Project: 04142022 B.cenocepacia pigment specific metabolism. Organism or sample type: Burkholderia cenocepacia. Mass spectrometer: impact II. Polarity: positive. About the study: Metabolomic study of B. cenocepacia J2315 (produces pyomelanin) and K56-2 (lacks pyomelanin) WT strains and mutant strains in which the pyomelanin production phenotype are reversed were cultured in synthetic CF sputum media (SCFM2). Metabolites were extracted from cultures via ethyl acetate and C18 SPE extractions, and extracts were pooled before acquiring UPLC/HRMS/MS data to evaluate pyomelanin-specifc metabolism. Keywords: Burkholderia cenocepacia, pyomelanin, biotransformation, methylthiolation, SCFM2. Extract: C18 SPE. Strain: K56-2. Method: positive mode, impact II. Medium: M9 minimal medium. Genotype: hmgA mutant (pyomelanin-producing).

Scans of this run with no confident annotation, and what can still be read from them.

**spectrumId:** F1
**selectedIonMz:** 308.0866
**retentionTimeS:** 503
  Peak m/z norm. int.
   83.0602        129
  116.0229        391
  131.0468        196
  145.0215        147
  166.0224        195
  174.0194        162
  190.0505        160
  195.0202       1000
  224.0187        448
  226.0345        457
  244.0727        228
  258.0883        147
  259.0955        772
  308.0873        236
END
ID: Precursor loses CH2O2 + H2O to 244.0727. Tentative formulas, best first: C13H14N3O6+, score 0.51. Top candidate: [M+H]+ of C13H13N3O6. If C13H14N3O6+: fragments: 244.0727 C12H10N3O3+, 226.0345 C9H8NO6+, 224.0187 C9H6NO6+, 190.0505 C10H8NO3+, 83.0602 C4H7N2+. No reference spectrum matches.

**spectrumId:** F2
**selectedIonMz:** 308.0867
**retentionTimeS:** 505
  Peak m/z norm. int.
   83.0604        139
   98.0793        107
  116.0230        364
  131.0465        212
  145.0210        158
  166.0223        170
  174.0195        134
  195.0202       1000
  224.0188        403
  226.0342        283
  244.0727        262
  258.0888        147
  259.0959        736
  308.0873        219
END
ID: Precursor loses CH2O2 + H2O to 244.0727. Tentative formulas, best first: C13H14N3O6+, score 0.50. Top candidate: [M+H]+ of C13H13N3O6. If C13H14N3O6+: fragment formulas: 244.0727 C12H10N3O3+, 226.0342 C9H8NO6+, 224.0188 C9H6NO6+, 131.0465 C4H7N2O3+, 83.0604 C4H7N2+. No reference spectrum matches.

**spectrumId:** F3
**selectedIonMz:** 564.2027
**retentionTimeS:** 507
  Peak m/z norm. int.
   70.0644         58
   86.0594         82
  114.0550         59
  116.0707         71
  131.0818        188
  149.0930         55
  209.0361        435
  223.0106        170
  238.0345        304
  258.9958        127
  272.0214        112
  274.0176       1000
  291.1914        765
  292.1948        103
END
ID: Low-mass fragments fit 116.0707 C5H10NO2+, 114.0550 C5H8NO2+, 86.0594 C4H8NO+, 70.0644 C4H8N+. No confident formula. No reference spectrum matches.

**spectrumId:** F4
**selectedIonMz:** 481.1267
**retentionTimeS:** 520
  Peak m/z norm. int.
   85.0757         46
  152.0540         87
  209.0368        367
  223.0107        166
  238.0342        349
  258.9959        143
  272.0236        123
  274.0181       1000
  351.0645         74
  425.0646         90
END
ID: Tentative formulas, best first: C21H25N2O9S+, score 0.16. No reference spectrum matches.

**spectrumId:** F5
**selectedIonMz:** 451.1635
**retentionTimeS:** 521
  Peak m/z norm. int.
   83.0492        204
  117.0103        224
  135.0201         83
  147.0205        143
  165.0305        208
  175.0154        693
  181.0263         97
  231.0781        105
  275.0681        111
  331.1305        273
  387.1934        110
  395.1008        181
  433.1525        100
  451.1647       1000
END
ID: Best ion formula, uncertain: C19H33O8P2+. Estimated probability 0.61.
Annotated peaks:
  451.1647: C19H33O8P2+ (precursor)
  433.1525: C19H31O7P2+ (loss of H2O)
  395.1008: C15H25O8P2+ (loss of C4H8)
  231.0781: C10H16O4P+
  181.0263: C5H10O5P+
  175.0154: C6H8O4P+
  165.0305: C5H10O4P+
  147.0205: C5H8O3P+
  135.0201: C4H8O3P+
  83.0492: C5H7O+

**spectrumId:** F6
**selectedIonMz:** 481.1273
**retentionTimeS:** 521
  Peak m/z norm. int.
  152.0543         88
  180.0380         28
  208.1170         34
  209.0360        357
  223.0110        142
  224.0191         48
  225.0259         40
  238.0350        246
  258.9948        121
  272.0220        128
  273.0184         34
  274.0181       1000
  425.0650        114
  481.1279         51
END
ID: Precursor loses C4H8 to 425.0650. Tentative formulas, best first: C21H25N2O9S+, score 0.14. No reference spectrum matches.

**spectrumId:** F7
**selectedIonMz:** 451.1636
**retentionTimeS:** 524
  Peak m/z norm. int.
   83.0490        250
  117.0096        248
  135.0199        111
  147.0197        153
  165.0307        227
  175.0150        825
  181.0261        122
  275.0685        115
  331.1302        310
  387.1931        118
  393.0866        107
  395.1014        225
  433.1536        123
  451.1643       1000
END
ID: Precursor loses H2O to 433.1536, C4H8 to 395.1014. Tentative formulas, best first: C21H28N2O7P+, score 0.27. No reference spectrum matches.

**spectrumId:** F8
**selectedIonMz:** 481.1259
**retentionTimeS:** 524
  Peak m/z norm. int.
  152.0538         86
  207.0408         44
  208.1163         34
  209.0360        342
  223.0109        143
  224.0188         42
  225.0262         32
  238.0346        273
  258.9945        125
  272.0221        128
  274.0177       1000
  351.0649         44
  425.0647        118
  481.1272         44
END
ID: Precursor loses C4H8 to 425.0647. Tentative formulas, best first: C21H25N2O9S+, score 0.12. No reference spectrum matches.

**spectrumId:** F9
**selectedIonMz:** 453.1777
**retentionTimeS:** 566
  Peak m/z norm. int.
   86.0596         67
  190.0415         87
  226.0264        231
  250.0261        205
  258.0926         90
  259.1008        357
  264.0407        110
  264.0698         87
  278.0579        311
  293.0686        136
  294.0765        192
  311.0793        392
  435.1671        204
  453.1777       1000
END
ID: Precursor loses H2O to 435.1671. Low-mass fragments fit 86.0596 C4H8NO+. Tentative formulas, best first: C28H25N2O4+, score 0.11. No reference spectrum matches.

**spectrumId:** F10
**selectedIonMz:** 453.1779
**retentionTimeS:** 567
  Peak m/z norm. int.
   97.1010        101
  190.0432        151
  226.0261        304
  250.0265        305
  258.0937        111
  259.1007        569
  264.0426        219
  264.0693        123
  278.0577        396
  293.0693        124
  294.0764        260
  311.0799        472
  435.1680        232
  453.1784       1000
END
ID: Precursor loses H2O to 435.1680. Low-mass fragments fit 97.1010 C7H13+. No confident formula. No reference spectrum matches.

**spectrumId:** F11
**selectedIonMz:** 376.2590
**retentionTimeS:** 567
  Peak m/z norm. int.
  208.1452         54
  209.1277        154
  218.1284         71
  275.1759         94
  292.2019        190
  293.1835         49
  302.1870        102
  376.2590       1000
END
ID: Tentatively CC(C)(C)C(=O)Nc1cc(NC(=O)C(C)(C)C)cc(NC(=O)C(C)(C)C)c1 (C21H33N3O3, [M+H]+). Likely class: Benzene and substituted derivatives. Estimated probability 0.70.
Ranked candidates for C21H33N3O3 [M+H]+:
  CC(C)(C)C(=O)Nc1cc(NC(=O)C(C)(C)C)cc(NC(=O)C(C)(C)C)c1, p=70%
  not listed, p=30%
Annotated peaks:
  376.2590: C21H34N3O3+ (precursor)
  302.1870: C17H24N3O2+ (loss of C4H10O)
  292.2019: C16H26N3O2+ (loss of C5H8O)
  275.1759: C16H23N2O2+
  218.1284: C12H16N3O+
  209.1277: C11H17N2O2+
  208.1452: C11H18N3O+

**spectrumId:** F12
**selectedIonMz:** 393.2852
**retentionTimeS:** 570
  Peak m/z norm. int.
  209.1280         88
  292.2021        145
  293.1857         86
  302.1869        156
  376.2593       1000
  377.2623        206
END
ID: Tentatively CC(C)(C)C(=O)Nc1cc(NC(=O)C(C)(C)C)cc(NC(=O)C(C)(C)C)c1 (C21H33N3O3, [M+NH4]+). Likely class: Benzene and substituted derivatives. Estimated probability 0.67.
Ranked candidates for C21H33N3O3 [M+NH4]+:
  CC(C)(C)C(=O)Nc1cc(NC(=O)C(C)(C)C)cc(NC(=O)C(C)(C)C)c1, p=67%
  N-[3,5-bis(2-methylbutanoylamino)phenyl]-2-methylbutanamide, CCC(C)C(=O)Nc1cc(NC(=O)C(C)CC)cc(NC(=O)C(C)CC)c1, p=5%
  not listed, p=28%
Annotated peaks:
  376.2593: C21H34N3O3+ (loss of NH3)
  293.1857: C16H25N2O3+
  292.2021: C16H26N3O2+
  209.1280: C11H17N2O2+

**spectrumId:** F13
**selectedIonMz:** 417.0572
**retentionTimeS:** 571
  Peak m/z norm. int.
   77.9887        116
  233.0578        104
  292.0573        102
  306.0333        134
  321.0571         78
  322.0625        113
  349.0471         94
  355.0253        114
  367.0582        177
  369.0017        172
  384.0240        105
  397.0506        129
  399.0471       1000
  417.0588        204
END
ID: Precursor loses H2O to 399.0471, HF to 397.0506. Tentative formulas, best first: C15H17N2O10S+, score 0.16; C16H15F2N2O7S+, score 0.09. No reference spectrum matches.

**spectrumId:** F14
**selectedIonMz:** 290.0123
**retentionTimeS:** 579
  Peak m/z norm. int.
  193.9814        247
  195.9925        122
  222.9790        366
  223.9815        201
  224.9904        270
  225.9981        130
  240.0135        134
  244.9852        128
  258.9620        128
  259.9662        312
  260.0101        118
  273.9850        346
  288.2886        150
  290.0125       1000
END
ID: Precursor loses CH2O2 + H2O to 225.9981. No confident formula. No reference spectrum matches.

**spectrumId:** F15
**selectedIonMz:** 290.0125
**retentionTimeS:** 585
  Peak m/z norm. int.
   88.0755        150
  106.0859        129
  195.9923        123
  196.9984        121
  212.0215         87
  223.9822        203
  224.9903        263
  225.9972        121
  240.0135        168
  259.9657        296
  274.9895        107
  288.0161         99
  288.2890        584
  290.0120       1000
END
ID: Precursor loses CH2O2 + H2O to 225.9972. Low-mass fragments fit 88.0755 C4H10NO+. No confident formula. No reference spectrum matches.

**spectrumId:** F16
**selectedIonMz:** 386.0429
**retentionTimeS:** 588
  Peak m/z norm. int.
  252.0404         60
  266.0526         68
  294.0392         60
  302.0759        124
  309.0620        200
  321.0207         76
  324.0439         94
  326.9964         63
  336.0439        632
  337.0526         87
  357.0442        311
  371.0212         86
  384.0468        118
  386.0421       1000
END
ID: Reads as iron adduct ion (FeC18H18O6+). Estimated probability 0.77.

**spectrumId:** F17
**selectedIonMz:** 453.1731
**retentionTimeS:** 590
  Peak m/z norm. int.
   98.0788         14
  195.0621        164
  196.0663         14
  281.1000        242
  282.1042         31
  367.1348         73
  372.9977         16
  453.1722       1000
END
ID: Tentatively CC1CC(=O)OC(C)CC(=O)OC(C)CC(=O)OC(C)CC(=O)OC(C)CC(=O)O1 (C20H30O10, [M+Na]+). Likely class: Carboxylic acids and derivatives. Estimated probability 0.51.
Ranked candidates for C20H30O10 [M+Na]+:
  CC1CC(=O)OC(C)CC(=O)OC(C)CC(=O)OC(C)CC(=O)OC(C)CC(=O)O1, p=51%
  CCC1OC(=O)C(CC)OC(=O)C(CC)OC(=O)C(CC)OC(=O)C(CC)OC1=O, p=4%
  not listed, p=45%
Annotated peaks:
  453.1722: C20H30NaO10+ (precursor)
  367.1348: C16H24NaO8+ (loss of C4H6O2)
  195.0621: C8H12NaO4+

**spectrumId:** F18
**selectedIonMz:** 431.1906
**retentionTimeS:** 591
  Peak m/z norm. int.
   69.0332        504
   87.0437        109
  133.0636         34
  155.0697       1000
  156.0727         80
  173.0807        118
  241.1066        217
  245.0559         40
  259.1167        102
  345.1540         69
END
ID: Tentatively CC1CC(=O)OC(C)CC(=O)OC(C)CC(=O)OC(C)CC(=O)OC(C)CC(=O)O1 (C20H30O10, [M+H]+). Likely class: Carboxylic acids and derivatives. Estimated probability 0.56.
Ranked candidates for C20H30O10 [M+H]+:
  CC1CC(=O)OC(C)CC(=O)OC(C)CC(=O)OC(C)CC(=O)OC(C)CC(=O)O1, p=56%
  not listed, p=44%
Annotated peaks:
  345.1540: C16H25O8+ (loss of C4H6O2)
  259.1167: C12H19O6+
  241.1066: C12H17O5+
  173.0807: C8H13O4+
  155.0697: C8H11O3+
  87.0437: C4H7O2+
  69.0332: C4H5O+

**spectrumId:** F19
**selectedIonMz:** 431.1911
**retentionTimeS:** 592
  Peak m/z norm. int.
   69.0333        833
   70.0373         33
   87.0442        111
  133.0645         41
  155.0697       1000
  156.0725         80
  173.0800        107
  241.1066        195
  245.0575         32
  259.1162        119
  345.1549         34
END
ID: Tentatively CC1CC(=O)OC(C)CC(=O)OC(C)CC(=O)OC(C)CC(=O)OC(C)CC(=O)O1 (C20H30O10, [M+H]+). Estimated probability 0.56.
Ranked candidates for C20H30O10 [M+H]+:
  CC1CC(=O)OC(C)CC(=O)OC(C)CC(=O)OC(C)CC(=O)OC(C)CC(=O)O1, p=56%
  not listed, p=44%
Annotated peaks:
  259.1162: C12H19O6+
  241.1066: C12H17O5+
  173.0800: C8H13O4+
  155.0697: C8H11O3+
  133.0645: C9H9O+
  87.0442: C4H7O2+
  69.0333: C4H5O+

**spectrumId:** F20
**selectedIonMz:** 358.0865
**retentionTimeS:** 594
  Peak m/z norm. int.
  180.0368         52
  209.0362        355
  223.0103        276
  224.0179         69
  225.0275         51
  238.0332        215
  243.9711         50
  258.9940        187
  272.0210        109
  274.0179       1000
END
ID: Tentative formulas, best first: C13H16N3O9+, score 0.27. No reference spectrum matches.

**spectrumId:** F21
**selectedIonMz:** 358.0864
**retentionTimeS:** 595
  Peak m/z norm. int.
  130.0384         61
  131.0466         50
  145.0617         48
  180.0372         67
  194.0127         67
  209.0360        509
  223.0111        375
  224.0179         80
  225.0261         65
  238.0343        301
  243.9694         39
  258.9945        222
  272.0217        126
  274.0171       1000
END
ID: Tentative formulas, best first: C13H16N3O9+, score 0.15. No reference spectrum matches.

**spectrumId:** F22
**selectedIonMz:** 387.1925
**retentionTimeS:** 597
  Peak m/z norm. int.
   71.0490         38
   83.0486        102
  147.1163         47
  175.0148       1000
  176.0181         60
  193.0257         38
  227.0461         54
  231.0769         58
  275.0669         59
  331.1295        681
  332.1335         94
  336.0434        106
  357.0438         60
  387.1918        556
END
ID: Best ion formula, uncertain: C21H27N2O5+. Estimated probability 0.75.
Annotated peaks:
  387.1918: C21H27N2O5+ (precursor)
  331.1295: C17H19N2O5+ (loss of C4H8)
  275.0669: C13H11N2O5+
  231.0769: C12H11N2O3+
  227.0461: C12H7N2O3+
  147.1163: C11H15+
  83.0486: C5H7O+

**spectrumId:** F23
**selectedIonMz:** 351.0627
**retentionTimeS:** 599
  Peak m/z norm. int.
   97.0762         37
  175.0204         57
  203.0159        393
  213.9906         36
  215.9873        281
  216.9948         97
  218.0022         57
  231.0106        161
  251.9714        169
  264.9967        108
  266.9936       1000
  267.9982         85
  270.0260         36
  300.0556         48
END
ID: Tentative formulas, best first: C15H15N2O6S+, score 0.24. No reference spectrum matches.

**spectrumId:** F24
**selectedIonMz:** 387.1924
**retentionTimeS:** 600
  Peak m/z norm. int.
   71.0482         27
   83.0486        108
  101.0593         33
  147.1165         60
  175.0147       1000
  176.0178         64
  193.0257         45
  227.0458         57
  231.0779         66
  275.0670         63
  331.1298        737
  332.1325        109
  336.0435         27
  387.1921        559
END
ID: Best ion formula, uncertain: C21H27N2O5+. Estimated probability 0.75.
Annotated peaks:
  387.1921: C21H27N2O5+ (precursor)
  331.1298: C17H19N2O5+ (loss of C4H8)
  275.0670: C13H11N2O5+
  231.0779: C12H11N2O3+
  227.0458: C12H7N2O3+
  193.0257: C8H5N2O4+
  147.1165: C11H15+
  83.0486: C5H7O+

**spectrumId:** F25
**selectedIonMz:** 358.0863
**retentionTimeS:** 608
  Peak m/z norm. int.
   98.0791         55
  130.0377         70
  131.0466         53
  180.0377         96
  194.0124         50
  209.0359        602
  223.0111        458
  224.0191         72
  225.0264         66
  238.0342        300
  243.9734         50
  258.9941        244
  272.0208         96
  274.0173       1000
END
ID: Tentative formulas, best first: C13H16N3O9+, score 0.09. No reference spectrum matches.

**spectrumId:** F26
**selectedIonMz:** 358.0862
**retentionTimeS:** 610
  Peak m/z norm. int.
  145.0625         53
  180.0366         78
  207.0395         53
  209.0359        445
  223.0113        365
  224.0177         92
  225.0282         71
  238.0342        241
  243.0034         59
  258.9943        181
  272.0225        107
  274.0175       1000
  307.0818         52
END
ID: Tentative formulas, best first: C13H16N3O9+, score 0.15. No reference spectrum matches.

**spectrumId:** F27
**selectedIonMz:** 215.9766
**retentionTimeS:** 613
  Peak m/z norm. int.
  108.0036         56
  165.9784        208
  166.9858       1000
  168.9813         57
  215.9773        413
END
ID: Reads as inorganic or metal-containing ion. Estimated probability 0.80.

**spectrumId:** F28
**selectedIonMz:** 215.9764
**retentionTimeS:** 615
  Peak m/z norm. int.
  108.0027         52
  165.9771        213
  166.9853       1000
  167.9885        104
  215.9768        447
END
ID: Reads as inorganic or metal-containing ion. Estimated probability 0.80.

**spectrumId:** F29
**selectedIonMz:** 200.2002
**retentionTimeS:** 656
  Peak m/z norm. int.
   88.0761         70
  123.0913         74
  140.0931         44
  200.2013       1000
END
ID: Likely formula C12H25NO ([M+H]+, ion C12H26NO+).
